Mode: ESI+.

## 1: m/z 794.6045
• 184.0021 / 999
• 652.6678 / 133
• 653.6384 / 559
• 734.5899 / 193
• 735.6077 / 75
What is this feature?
A weak lead: PC 38:3, C46H86NO8P, [M+H-H2O]+. This scan alone may not settle the call. (p = 0.67). Observed at 56.6 min.
Annotated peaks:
- 735.6077 = C45H84O5P+

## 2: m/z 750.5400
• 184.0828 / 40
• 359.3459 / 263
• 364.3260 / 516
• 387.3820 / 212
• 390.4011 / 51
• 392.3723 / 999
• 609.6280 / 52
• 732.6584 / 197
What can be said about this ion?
The ion is C43H77NO7P+. This scan alone may not settle the call. Much of the strong signal is not assigned to this ion. Observed at 56.7 min.

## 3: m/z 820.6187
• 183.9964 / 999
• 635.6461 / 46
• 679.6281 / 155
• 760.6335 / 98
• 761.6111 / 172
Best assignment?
Best ion formula, uncertain: C48H87NO7P+. This scan alone may not settle the call. Observed at 56.9 min.

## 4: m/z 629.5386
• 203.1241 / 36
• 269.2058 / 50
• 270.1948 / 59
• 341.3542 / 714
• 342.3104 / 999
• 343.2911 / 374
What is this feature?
Best ion formula, uncertain: C41H71O4+. What was isolated is the M+2 isotope of that ion. Observed at 56.9 min.

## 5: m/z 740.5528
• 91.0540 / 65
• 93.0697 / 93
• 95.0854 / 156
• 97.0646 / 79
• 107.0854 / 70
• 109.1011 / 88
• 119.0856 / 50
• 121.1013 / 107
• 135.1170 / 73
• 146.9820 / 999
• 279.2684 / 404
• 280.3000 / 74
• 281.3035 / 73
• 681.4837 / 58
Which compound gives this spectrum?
Ion C40H80NNaO7P+, likely [M+Na]+ of C40H80NO7P; structure open. Class: Glycerophospholipids. (p = 0.83). Observed at 57.0 min.
Annotated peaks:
- 91.0540 = C7H7+
- 93.0697 = C7H9+
- 95.0854 = C7H11+
- 97.0646 = C6H9O+
- 107.0854 = C8H11+
- 109.1011 = C8H13+
- 119.0856 = C9H11+
- 121.1013 = C9H13+
- 135.1170 = C10H15+
- 146.9820 = C2H5NaO4P+
- 279.2684 = C19H35O+
- 280.3000 = C19H38N+
- 681.4837 = C37H71NaO7P+

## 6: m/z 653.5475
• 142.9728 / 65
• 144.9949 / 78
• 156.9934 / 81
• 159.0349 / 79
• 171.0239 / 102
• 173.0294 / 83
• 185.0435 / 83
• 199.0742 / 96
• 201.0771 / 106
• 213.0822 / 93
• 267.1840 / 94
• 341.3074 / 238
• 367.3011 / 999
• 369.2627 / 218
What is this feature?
The ion is C43H73O4+. Class: Glycerolipids. This scan alone may not settle the call. (p = 0.96). Observed at 57.1 min.
Annotated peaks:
- 367.3011 = C26H39O+

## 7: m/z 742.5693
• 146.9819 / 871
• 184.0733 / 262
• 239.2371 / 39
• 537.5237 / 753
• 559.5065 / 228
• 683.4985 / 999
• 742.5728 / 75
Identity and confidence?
Best ion formula, uncertain: C40H82NNaO7P+. Class: Glycerophospholipids. (p = 0.71). Observed at 57.3 min.
Annotated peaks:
- 146.9819 = C2H5NaO4P+
- 537.5237 = C35H69O3+
- 683.4985 = C37H73NaO7P+
- 742.5728 = precursor

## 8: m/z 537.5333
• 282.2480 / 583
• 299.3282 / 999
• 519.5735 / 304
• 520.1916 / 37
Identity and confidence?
Best ion formula, uncertain: C34H69N2O2+. This scan alone may not settle the call. Observed at 57.4 min.

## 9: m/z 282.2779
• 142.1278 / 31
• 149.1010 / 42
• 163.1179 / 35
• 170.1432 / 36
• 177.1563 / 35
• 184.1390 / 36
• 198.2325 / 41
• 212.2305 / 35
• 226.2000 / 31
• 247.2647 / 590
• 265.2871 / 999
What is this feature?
Best ion formula, uncertain: C18H36NO+. Much of the strong signal is not assigned to this ion. Observed at 57.5 min.

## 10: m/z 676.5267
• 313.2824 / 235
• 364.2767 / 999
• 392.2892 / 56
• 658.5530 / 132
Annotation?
[M+H]+ of PE O-32:1, C37H74NO7P. This scan alone may not settle the call. (p = 0.91). Observed at 57.5 min.

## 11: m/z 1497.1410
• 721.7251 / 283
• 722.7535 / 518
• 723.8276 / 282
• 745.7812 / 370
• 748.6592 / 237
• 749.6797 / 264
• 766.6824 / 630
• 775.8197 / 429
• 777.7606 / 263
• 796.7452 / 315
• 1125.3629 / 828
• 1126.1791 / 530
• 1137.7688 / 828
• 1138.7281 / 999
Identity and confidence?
Best ion formula, uncertain: C82H164NO17P2+. This scan alone may not settle the call. Much of the strong signal is not assigned to this ion. Observed at 57.5 min.

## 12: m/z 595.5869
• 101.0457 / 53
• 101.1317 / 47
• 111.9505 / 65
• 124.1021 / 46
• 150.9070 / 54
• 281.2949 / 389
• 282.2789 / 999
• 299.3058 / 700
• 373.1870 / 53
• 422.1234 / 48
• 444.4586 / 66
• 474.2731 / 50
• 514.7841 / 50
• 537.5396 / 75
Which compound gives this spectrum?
Formula candidates: C36H75N4O2+ (53% of fragment height). Observed at 57.5 min.

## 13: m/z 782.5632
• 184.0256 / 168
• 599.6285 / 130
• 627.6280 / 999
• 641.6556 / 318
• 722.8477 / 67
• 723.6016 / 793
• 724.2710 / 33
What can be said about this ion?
The ion is C42H82NNaO8P+. This scan alone may not settle the call. Observed at 57.6 min.

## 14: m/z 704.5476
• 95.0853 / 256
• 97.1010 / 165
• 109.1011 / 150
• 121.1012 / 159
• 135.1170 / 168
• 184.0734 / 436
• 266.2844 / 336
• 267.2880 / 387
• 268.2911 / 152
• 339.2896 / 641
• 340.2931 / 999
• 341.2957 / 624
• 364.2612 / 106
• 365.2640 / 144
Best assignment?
Best ion formula, uncertain: C39H77NO7P+. What was isolated is the M+2 isotope of that ion. (p = 0.63). Observed at 57.7 min.

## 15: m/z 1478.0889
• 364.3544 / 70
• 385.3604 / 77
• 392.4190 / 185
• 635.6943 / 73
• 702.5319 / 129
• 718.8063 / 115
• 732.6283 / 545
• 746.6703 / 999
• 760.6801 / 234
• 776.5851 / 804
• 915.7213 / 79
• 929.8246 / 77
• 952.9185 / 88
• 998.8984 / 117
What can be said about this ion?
Best ion formula, uncertain: C82H156N2NaO14P2+. This ion alone may not settle the call. Much of the strong signal is not assigned to this ion. Observed at 57.7 min.

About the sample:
Organism or sample type: Homo sapiens
MS platform: LTQ Orbitrap Velos
Treatment: icMERS-CoV infection
Method: lipidomics, positive mode
Time: 3 hours
Material: Calu-3 2B4 cells
Project: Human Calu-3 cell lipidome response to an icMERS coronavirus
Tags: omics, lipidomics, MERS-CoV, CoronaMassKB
